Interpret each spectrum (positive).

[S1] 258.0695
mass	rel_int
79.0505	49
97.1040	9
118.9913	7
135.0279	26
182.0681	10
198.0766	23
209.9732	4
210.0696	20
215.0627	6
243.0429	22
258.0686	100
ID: Best ion formula, uncertain: C13H12N3OS+. This scan alone may not settle the call. Retention 1419 s.

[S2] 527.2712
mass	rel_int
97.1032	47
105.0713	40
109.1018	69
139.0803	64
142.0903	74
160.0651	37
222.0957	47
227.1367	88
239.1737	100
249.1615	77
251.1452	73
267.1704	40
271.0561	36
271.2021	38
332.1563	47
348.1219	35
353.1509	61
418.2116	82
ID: Low-mass fragments fit 109.1018 C8H13+. Retention 1478 s.

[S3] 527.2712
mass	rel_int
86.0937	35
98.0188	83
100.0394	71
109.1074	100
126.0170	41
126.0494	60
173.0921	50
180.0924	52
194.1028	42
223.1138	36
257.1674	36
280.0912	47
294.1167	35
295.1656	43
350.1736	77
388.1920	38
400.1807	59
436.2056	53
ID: Precursor loses C3H9NO2 to 436.2056. Retention 1467 s.

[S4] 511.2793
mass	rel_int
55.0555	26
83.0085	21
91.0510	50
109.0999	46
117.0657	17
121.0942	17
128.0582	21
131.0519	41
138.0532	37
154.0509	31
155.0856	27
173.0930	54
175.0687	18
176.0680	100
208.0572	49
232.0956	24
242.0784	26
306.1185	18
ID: Low-mass fragments fit 55.0555 C4H7+. Retention 1431 s.

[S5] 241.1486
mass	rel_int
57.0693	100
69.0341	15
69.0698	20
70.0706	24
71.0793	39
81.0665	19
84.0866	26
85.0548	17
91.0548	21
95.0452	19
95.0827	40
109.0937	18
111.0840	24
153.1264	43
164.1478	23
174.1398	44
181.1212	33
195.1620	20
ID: Low-mass fragments fit 69.0698 C5H9+, 57.0693 C4H9+. Retention 1482 s.

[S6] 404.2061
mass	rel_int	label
61.0256	17
83.0491	9	C5H7O+
85.0252	13
93.0688	42	C7H9+
97.0614	11
105.0687	100	C8H9+
105.8542	7
105.9951	17
111.0349	14
121.0630	42	C8H9O+
129.0517	7
147.0776	6
163.1389	2
ID: Best ion formula, uncertain: C22H30NO6+. This ion alone may not settle the call. Estimated probability 0.81. Retention 1448 s.

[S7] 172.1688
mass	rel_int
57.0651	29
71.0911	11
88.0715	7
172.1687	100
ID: The ion is C10H22NO+. This scan alone may not settle the call. Retention 1451 s.

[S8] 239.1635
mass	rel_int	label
69.0686	50	C5H9+
71.0491	100	C4H7O+
81.0751	5
83.0450	41
93.0693	96	C7H9+
95.0959	13
97.0595	14
99.0389	10
107.0858	32	C8H11+
127.0342	12
149.0934	20
175.1442	15
185.1276	18
239.1640	77	C14H23O3+ precursor
ID: C14H23O3+; most likely C14H22O3 as [M+H]+. No structure assigned. This scan alone may not settle the call. Estimated probability 0.77. Retention 1483 s.
Ranked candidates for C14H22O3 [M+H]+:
geranyl acetoacetate, CC(=O)CC(=O)OCC=C(C)CCC=C(C)C: 0.35
CC1CCC2OC2C1OC1C(C)CCC2OC21: 0.03
something else: 0.62

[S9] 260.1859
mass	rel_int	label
53.0372	20	C4H5+
57.0709	100	C4H9+
81.0691	23	C6H9+
83.8935	4
93.0732	10
109.0987	37
127.1069	18
135.0769	24
182.0701	8
ID: Best ion formula, uncertain: C13H26NO4+. Estimated probability 0.62. Retention 1426 s.

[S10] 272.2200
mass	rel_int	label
57.0694	24	C4H9+
58.0699	16
69.0744	18
81.0711	61	C6H9+
83.0846	9	C6H11+
110.0561	50
123.1151	6	C9H15+
135.1097	15
138.1266	8	C9H16N+
149.1184	4	C7H17O3+
175.1409	13
191.1890	4
209.1888	100	C14H25O+ (CH5NO2 lost)
237.0319	14
ID: Best ion formula, uncertain: C15H30NO3+. This scan alone may not settle the call. Estimated probability 0.89. Retention 1470 s.

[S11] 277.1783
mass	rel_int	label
57.0362	41
57.0676	61
65.0375	17
101.9635	4
131.0817	3
137.0946	19
147.0504	11
161.0940	38	C9H14NaO+
179.1011	12
235.1701	100	C15H23O2+ (H3NaO lost)
254.0919	3
ID: Best ion formula, uncertain: C15H26NaO3+. This ion alone may not settle the call. Estimated probability 0.80. Retention 1449 s.

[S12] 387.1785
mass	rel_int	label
53.0378	5	C4H5+
65.0383	8	C5H5+
69.0334	21	C4H5O+
93.0717	5
105.0696	100	C8H9+
121.0199	7
121.0609	20
ID: C22H27O6+; most likely C22H26O6 as [M+H]+. No structure assigned. Estimated probability 0.70. Retention 1448 s.
Ranked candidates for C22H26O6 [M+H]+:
Cc1ccc(C2OC3COC(c4ccc(C)cc4)OC3C(C(O)CO)O2)cc1: 0.34
Cc1ccccc1C1(C)OC2COC(c3ccccc3)OC2C(C(O)CO)O1: 0.11
Cc1ccc(C2OCC(C(O)C(O)C3COC(c4ccc(C)cc4)O3)O2)cc1: 0.06
CC1(c2ccccc2)OC2COC(C)(c3ccccc3)OC2C(C(O)CO)O1: 0.05
Cc1ccc(C2OCC(C3OC(c4ccc(C)cc4)OC3C(O)CO)O2)cc1: 0.04
something else: 0.40

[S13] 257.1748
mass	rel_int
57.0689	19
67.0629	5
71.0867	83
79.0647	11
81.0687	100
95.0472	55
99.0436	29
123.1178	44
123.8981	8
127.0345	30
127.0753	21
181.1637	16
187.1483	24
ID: Tentative formulas, best first: C14H25O4+ (75% of fragment height); C15H21N4+ (60% of fragment height). Top candidate: [M+H]+ of C14H24O4. Assuming C14H25O4+: peaks explained: 127.0753 C7H11O2+, 123.1178 C9H15+, 99.0436 C5H7O2+, 95.0472 C6H7O+, 81.0687 C6H9+, 71.0867 C5H11+, 57.0689 C4H9+. Retention 1477 s.

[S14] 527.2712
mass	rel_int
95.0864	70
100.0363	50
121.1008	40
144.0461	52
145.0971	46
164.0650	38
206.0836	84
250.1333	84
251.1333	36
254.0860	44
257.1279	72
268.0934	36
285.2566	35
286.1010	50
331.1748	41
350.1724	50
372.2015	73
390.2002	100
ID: Low-mass fragments fit 95.0864 C7H11+. Retention 1452 s.

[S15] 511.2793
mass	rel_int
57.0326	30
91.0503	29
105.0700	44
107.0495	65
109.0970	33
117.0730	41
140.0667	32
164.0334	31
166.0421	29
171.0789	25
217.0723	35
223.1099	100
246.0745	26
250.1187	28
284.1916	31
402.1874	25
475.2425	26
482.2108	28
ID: Low-mass fragments fit 57.0326 C3H5O+. Retention 1447 s.

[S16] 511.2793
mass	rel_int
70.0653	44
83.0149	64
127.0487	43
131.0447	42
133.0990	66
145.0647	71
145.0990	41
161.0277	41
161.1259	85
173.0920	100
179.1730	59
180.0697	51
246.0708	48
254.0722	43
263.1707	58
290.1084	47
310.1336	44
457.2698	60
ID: Low-mass fragments fit 70.0653 C4H8N+. Retention 1471 s.

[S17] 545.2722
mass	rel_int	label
57.0698	90	C4H9+
67.0574	6
71.0834	37
72.0446	11
83.0817	12
89.0538	8
95.0844	53	C7H11+
97.1026	4	C7H13+
111.1176	8	C8H15+
123.1150	14	C9H15+
126.0539	17
185.1044	5
187.1666	11
229.2145	24	C14H29O2+
285.2406	100	C17H33O3+
285.3493	9
491.2391	22	C23H40O9P+ (3 H2O lost)
ID: A weak lead: LPI 14:0, C23H45O12P, [M+H]+. This scan alone may not settle the call. Estimated probability 0.62. Retention 1463 s.

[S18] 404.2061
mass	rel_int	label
69.0337	46	C4H5O+
77.0372	30	C6H5+
79.0518	48
91.0486	18
93.0694	44	C7H9+
99.0230	4
105.0690	21	C8H9+
106.0672	10
111.0438	12	C6H7O2+
117.0599	2
121.0634	100	C8H9O+
147.0583	10
283.2015	10
309.1089	9	C19H17O4+ (C3H13NO2 lost)
ID: C22H30NO6+; most likely C22H26O6 as [M+NH4]+. No structure assigned. This scan alone may not settle the call. Estimated probability 0.91. Retention 1436 s.
Ranked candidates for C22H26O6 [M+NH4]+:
Cc1ccc(C2OC3COC(c4ccc(C)cc4)OC3C(C(O)CO)O2)cc1: 0.42
Cc1ccc(C2OCC(C(O)C(O)C3COC(c4ccc(C)cc4)O3)O2)cc1: 0.08
Cc1ccccc1C1OC2COC(c3ccccc3C)OC2C(C(O)CO)O1: 0.04
Cc1ccc(C2OCC(C3OC(c4ccc(C)cc4)OC3C(O)CO)O2)cc1: 0.03
something else: 0.43

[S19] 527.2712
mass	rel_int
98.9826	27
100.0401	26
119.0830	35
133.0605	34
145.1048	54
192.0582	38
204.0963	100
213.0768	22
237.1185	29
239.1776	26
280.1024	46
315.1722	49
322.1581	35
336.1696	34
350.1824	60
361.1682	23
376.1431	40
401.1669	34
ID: Low-mass fragments fit 100.0401 C4H6NO2+. Retention 1465 s.

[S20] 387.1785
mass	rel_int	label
57.0339	24	C3H5O+
61.0293	16	C2H5O2+
69.0352	59	C4H5O+
77.0378	25	C6H5+
91.0597	3
93.0710	7	C7H9+
94.0716	6
105.0703	100	C8H9+
121.0951	14
122.0199	14
ID: Best ion formula, uncertain: C22H27O6+. This scan alone may not settle the call. Estimated probability 0.83. Retention 1437 s.
Ranked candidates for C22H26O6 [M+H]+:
Cc1ccc(Cc2cc3c(cc2C)COC32OC(CO)C(O)C(O)C2O)cc1: 0.27
something else: 0.73

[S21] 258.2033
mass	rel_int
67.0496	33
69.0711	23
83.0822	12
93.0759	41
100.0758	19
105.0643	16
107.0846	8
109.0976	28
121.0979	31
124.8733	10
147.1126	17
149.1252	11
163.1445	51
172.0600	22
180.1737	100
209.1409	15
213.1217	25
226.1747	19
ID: Precursor loses CH4O to 226.1747. Low-mass fragments fit 69.0711 C5H9+. Retention 1482 s.

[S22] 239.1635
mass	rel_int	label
55.0530	100	C4H7+
67.0530	28
71.0462	12
81.0726	58
83.0486	58	C5H7O+
85.0622	26
97.0723	5
107.0834	20
111.0382	28
111.1388	3
123.1184	21	C9H15+
127.0326	31
133.0944	7
145.0975	22
177.1233	8	C10H18NaO+ (C2H6O2 lost)
221.1038	3
ID: Best ion formula, uncertain: C12H24NaO3+. This ion alone may not settle the call. Estimated probability 0.70. Retention 1459 s.

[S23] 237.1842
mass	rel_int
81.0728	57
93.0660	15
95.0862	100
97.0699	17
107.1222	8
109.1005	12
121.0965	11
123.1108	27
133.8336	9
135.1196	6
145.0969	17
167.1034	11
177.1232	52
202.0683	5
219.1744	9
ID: Best ion formula, uncertain: C15H25O2+. Much of the strong signal is not assigned to this ion. Retention 1433 s.

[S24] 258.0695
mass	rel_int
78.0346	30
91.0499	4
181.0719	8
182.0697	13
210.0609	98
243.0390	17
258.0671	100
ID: The ion is C13H12N3OS+. This scan alone may not settle the call. Retention 1420 s.

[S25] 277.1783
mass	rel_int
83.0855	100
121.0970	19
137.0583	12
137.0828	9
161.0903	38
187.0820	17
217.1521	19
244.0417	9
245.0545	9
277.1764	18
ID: Low-mass fragments fit 83.0855 C6H11+. Retention 1433 s.

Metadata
Organism: Streptomyces sp.
Acquired on: 6530A Q-TOF LC/MS
Latitude and longitude as deposited: 26.59 N, 102.03 W
Dataset: Mexican Actinobacterial Isolates
